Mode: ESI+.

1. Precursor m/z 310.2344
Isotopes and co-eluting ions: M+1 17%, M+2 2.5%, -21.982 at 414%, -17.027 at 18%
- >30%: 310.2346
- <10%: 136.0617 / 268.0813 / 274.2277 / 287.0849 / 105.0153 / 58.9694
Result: Ion formula C16H33NNaO3+; adduct and structure open. This ion alone may not settle the call. Retention time: 4.7 min. Energy setting: 27.5.

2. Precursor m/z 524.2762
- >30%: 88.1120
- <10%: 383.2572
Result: Tentative formulas, best first: C27H43NO7P+ (95% of fragment height). Top candidate: [M+H]+ of C27H42NO7P. Assuming C27H43NO7P+: fragment formulas: 383.2572 C25H35O3+, 88.1120 C5H14N+. The spectrum may be mixed. Retention time: 4.5 min. Energy setting: 27.5.

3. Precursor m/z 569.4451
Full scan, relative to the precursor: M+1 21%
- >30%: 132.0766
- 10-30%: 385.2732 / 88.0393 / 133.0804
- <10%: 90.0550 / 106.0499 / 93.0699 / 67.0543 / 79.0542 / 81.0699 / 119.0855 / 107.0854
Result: Small ions: 106.0499 C3H8NO3+, 90.0550 C3H8NO2+, 88.0393 C3H6NO2+. Retention time: 4.5 min. Energy setting: 27.5.

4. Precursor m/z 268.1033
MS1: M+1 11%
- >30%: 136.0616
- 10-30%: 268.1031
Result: Adenosine, Nc1ncnc2c1ncn2C1OC(CO)C(O)C1O; C10H13N5O4, [M+H]+. No standard was run. Retention time: 4.2 min. Energy setting: 27.5.
Fragment ions: 268.1031 = precursor; 136.0616 = C5H6N5+ protonated adenine
Structure candidates for C10H13N5O4 [M+H]+, most likely first: Adenosine, Nc1ncnc2c1ncn2C1OC(CO)C(O)C1O: 90%; none of these: 10%

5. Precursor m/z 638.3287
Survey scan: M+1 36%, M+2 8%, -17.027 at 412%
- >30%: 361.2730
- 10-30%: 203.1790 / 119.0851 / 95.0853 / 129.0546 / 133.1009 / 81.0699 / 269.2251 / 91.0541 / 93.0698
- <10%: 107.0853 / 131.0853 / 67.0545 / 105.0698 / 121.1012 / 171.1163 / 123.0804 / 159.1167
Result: Likely the lipid LPI 20:4 (C29H49O12P, [M+NH4]+). Retention time: 4.4 min. Energy setting: 27.5.
Fragment ions: 361.2730 = C23H37O3+; 269.2251 = C20H29+; 203.1790 = C15H23+; 171.1163 = C13H15+; 159.1167 = C12H15+; 133.1009 = C10H13+; 131.0853 = C10H11+; 129.0546 = C6H9O3+; 123.0804 = C8H11O+; 121.1012 = C9H13+; 119.0851 = C9H11+; 107.0853 = C8H11+; 105.0698 = C8H9+; 95.0853 = C7H11+; 93.0698 = C7H9+; 91.0541 = C7H7+; 81.0699 = C6H9+; 67.0545 = C5H7+

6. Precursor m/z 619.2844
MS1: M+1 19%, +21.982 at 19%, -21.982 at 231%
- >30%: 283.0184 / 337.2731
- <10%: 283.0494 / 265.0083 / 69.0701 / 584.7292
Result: Likely the lipid LPI 18:2 (C27H49O12P, [M+Na]+). A better scan would help confirm this. Retention time: 4.5 min. Energy setting: 27.5.
Fragment ions: 337.2731 = C21H37O3+; 283.0184 = C6H13NaO9P+

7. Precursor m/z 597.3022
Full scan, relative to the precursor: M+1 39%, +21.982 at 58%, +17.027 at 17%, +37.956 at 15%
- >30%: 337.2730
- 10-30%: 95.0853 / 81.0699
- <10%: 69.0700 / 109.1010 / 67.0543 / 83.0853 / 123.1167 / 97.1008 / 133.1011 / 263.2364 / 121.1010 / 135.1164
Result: A weak lead: LPI 18:2, C27H49O12P, [M+H]+. Retention time: 4.5 min. Energy setting: 27.5.
Fragment ions: 337.2730 = C21H37O3+; 123.1167 = C9H15+; 109.1010 = C8H13+; 95.0853 = C7H11+; 83.0853 = C6H11+; 81.0699 = C6H9+; 69.0700 = C5H9+; 67.0543 = C5H7+

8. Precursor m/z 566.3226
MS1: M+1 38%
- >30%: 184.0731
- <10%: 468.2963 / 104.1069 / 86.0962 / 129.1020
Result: Tentative composition C30H49NO7P+. Retention time: 4.4 min. Energy setting: 27.5.

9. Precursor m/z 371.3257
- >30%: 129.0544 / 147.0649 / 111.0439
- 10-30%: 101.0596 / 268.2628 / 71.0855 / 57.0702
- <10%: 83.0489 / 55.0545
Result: Tentative composition C21H43N2O3+. This spectrum alone may not be enough to confirm it. The spectrum may be mixed. Retention time: 4.9 min. Energy setting: 27.5.
Fragment ions: 268.2628 = C17H34NO+ loss of C4H9NO2; 129.0544 = C6H9O3+; 111.0439 = C6H7O2+; 101.0596 = C5H9O2+; 71.0855 = C5H11+; 57.0702 = C4H9+

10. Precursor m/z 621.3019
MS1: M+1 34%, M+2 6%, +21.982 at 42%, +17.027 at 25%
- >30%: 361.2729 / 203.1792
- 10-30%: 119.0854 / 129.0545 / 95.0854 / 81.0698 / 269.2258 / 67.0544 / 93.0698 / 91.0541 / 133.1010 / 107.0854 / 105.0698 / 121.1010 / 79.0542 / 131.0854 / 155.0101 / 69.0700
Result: A weak lead: LPI 20:4, C29H49O12P, [M+H]+. Retention time: 4.5 min. Energy setting: 27.5.
Fragment ions: 361.2729 = C23H37O3+; 269.2258 = C20H29+; 203.1792 = C15H23+; 155.0101 = C3H8O5P+; 133.1010 = C10H13+; 131.0854 = C10H11+; 129.0545 = C6H9O3+; 121.1010 = C9H13+; 119.0854 = C9H11+; 107.0854 = C8H11+; 105.0698 = C8H9+; 95.0854 = C7H11+; 93.0698 = C7H9+; 91.0541 = C7H7+; 81.0698 = C6H9+; 79.0542 = C6H7+; 69.0700 = C5H9+; 67.0544 = C5H7+

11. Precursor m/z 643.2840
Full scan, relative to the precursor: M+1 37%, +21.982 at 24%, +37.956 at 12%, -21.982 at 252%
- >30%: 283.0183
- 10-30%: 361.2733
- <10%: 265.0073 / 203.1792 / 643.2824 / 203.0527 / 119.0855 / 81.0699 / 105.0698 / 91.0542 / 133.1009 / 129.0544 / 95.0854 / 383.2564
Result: Likely the lipid LPI 20:4 (C29H49O12P, [M+Na]+). Retention time: 4.5 min. Energy setting: 27.5.
Fragment ions: 643.2824 = precursor; 361.2733 = C23H37O3+; 283.0183 = C6H13NaO9P+; 265.0073 = C6H11NaO8P+

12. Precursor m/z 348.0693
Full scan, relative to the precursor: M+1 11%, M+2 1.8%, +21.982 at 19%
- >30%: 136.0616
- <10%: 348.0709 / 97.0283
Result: Tentatively adenosine 5'-monophosphate, Nc1ncnc2c1ncn2C1OC(COP(=O)(O)O)C(O)C1O or a related isomer (C10H14N5O7P, [M+H]+). Retention time: 4.4 min. Energy setting: 27.5.
Fragment ions: 348.0709 = precursor; 136.0616 = C5H6N5+
Structure candidates for C10H14N5O7P [M+H]+, most likely first: adenosine 5'-monophosphate, Nc1ncnc2c1ncn2C1OC(COP(=O)(O)O)C(O)C1O: 47%; 2'-Adenylic acid, Nc1ncnc2c1ncn2C1OC(CO)C(O)C1OP(=O)(O)O: 7%; 3'-AMP, Nc1ncnc2c1ncn2C1OC(CO)C(OP(=O)(O)O)C1O: 4%; Alpha-adenosine monophosphate, Nc1ncnc2ncn(C3OC(COP(=O)(O)O)C(O)C3O)c12: 3%; none of these: 39%

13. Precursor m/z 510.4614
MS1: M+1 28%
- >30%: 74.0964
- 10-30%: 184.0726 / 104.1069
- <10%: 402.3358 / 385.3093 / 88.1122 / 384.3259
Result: Tentative formulas, best first: C30H60N3O3+ (55% of fragment height). Small ions: 104.1069 C5H14NO+, 74.0964 C4H12N+. Retention time: 4.5 min. Energy setting: 27.5.

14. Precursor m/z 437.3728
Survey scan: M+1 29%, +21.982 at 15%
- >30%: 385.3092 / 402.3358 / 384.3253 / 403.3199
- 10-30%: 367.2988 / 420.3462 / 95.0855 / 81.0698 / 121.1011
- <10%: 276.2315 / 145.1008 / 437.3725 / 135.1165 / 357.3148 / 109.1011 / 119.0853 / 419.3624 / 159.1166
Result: Tentative formulas, best first: C26H49N2O3+ (74% of fragment height). Top candidate: [M+H]+ of C26H48N2O3. Assuming C26H49N2O3+: main product ions: 420.3462 C26H46NO3+, 419.3624 C26H47N2O2+, 402.3358 C26H44NO2+, 384.3253 C26H42NO+, 357.3148 C25H41O+, 276.2315 C18H30NO+, 159.1166 C12H15+, 145.1008 C11H13+, 135.1165 C10H15+, 121.1011 C9H13+, 119.0853 C9H11+, 109.1011 C8H13+, 95.0855 C7H11+, 81.0698 C6H9+. Mass differences fit NH3 to 420.3462, H2O + NH3 to 402.3358. Retention time: 4.6 min. Energy setting: 27.5.

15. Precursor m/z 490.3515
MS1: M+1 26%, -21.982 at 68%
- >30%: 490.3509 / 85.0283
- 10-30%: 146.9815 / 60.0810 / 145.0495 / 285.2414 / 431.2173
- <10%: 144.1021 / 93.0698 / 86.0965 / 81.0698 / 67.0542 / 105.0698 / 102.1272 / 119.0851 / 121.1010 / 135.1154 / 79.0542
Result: A weak lead: CAR 22:5;O, C29H47NO5, [M+H]+. Retention time: 4.7 min. Energy setting: 27.5.
Fragment ions: 490.3509 = precursor; 285.2414 = C17H33O3+; 145.0495 = C6H9O4+; 144.1021 = C7H14NO2+; 119.0851 = C9H11+; 105.0698 = C8H9+; 102.1272 = C6H16N+; 93.0698 = C7H9+; 86.0965 = C5H12N+; 85.0283 = C4H5O2+; 81.0698 = C6H9+; 67.0542 = C5H7+; 60.0810 = C3H10N+

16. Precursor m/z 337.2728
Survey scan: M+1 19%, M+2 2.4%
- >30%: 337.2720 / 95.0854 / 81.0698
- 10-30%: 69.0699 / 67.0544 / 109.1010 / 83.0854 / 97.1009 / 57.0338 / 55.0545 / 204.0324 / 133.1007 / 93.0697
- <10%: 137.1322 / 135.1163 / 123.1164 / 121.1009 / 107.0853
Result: Likely the lipid MG 18:2 (C21H38O4, [M+H-H2O]+). Retention time: 4.7 min. Energy setting: 27.5.
Fragment ions: 337.2720 = precursor; 137.1322 = C10H17+; 135.1163 = C10H15+; 133.1007 = C10H13+; 123.1164 = C9H15+; 121.1009 = C9H13+; 109.1010 = C8H13+; 107.0853 = C8H11+; 97.1009 = C7H13+; 95.0854 = C7H11+; 93.0697 = C7H9+; 83.0854 = C6H11+; 81.0698 = C6H9+; 69.0699 = C5H9+; 67.0544 = C5H7+; 57.0338 = C3H5O+; 55.0545 = C4H7+

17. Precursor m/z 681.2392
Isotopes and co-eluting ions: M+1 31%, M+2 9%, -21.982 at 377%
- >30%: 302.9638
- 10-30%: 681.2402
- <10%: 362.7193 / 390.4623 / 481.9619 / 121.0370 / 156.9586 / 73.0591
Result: Ion formula C29H48KNaO12P+; adduct and structure open. This ion alone may not settle the call. Retention time: 4.5 min. Energy setting: 27.5.

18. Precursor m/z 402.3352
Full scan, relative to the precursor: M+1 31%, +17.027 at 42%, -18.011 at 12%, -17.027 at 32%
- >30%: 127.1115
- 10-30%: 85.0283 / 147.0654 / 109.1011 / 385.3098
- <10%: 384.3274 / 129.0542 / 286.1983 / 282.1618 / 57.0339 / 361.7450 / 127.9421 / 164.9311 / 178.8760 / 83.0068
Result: Tentative composition C26H44NO2+. Retention time: 4.5 min. Energy setting: 27.5.
Fragment ions: 385.3098 = C26H41O2+ loss of NH3; 127.1115 = C8H15O+; 109.1011 = C8H13+; 85.0283 = C4H5O2+; 57.0339 = C3H5O+

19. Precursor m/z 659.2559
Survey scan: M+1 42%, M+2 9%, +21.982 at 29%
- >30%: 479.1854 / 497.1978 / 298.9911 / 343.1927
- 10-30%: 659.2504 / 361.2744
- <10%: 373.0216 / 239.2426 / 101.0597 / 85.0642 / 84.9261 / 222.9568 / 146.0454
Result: Tentative composition C29H49KO12P+. This ion alone may not settle the call. Retention time: 4.4 min. Energy setting: 27.5.

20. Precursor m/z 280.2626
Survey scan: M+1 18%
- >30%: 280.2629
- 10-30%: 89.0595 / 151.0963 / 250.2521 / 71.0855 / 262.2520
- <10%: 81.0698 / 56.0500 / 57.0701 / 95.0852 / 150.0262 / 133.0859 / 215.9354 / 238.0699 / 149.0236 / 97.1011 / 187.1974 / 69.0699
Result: Ion formula C18H34NO+; adduct and structure open. Retention time: 4.4 min. Energy setting: 27.5.

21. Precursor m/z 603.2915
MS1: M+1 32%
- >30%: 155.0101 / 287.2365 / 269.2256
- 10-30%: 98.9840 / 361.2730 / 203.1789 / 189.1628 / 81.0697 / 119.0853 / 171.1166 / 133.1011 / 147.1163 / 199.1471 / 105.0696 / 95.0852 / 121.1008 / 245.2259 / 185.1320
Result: Tentative composition C29H48O11P+. Retention time: 4.5 min. Energy setting: 27.5.
Fragment ions: 361.2730 = C23H37O3+; 287.2365 = C20H31O+; 269.2256 = C20H29+; 245.2259 = C18H29+; 203.1789 = C15H23+; 199.1471 = C15H19+; 189.1628 = C14H21+; 185.1320 = C14H17+; 171.1166 = C13H15+; 155.0101 = C3H8O5P+; 147.1163 = C11H15+; 133.1011 = C10H13+; 121.1008 = C9H13+; 119.0853 = C9H11+; 105.0696 = C8H9+; 98.9840 = H4O4P+; 95.0852 = C7H11+; 81.0697 = C6H9+

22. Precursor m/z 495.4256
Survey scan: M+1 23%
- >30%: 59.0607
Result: Tentative formulas, best first: C28H55N4O3+ (70% of fragment height). Top candidate: [M+H]+ of C28H54N4O3. Small ions: 59.0607 C2H7N2+. Retention time: 4.5 min. Energy setting: 27.5.

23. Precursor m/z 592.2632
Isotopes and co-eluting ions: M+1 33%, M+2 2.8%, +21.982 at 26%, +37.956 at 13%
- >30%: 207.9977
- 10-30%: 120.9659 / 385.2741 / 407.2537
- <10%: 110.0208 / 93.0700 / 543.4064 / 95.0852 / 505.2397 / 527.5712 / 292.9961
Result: Likely the lipid LPS 22:6 (C28H44NO9P, [M+Na]+). Retention time: 4.2 min. Energy setting: 27.5.
Fragment ions: 385.2741 = C25H37O3+; 207.9977 = C3H8NNaO6P+; 110.0208 = C3H5NNaO2+

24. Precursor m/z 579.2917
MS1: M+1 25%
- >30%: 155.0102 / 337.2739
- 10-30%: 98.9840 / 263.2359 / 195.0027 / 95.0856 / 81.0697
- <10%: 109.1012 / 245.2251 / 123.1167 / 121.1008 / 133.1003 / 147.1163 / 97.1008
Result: Tentative composition C27H48O11P+. Retention time: 4.5 min. Energy setting: 27.5.
Fragment ions: 337.2739 = C21H37O3+; 263.2359 = C18H31O+; 245.2251 = C18H29+; 155.0102 = C3H8O5P+; 147.1163 = C11H15+; 133.1003 = C10H13+; 123.1167 = C9H15+; 121.1008 = C9H13+; 109.1012 = C8H13+; 98.9840 = H4O4P+; 97.1008 = C7H13+; 95.0856 = C7H11+; 81.0697 = C6H9+

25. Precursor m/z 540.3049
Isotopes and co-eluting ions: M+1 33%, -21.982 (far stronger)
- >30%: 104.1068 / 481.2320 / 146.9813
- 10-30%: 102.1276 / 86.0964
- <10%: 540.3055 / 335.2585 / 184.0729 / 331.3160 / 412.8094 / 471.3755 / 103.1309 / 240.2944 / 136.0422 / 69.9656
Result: C26H48NNaO7P+; most likely C26H48NO7P as [M+Na]+. No structure assigned. Retention time: 4.8 min. Energy setting: 27.5.
Fragment ions: 540.3055 = precursor; 481.2320 = C23H39NaO7P+ loss of C3H9N; 335.2585 = C21H35O3+; 146.9813 = C2H5NaO4P+; 104.1068 = C5H14NO+; 102.1276 = C6H16N+; 86.0964 = C5H12N+

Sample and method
MS platform: Thermo Q Exactive Orbitrap
Method: positive mode
Run type: pooled QC
This injection: sample source: Heart; chromatography: Reversed phase; Imtakt Cadenza CD-C18 (150 x 2.1mm, 3um); material: Heart; genotype: WT
Project: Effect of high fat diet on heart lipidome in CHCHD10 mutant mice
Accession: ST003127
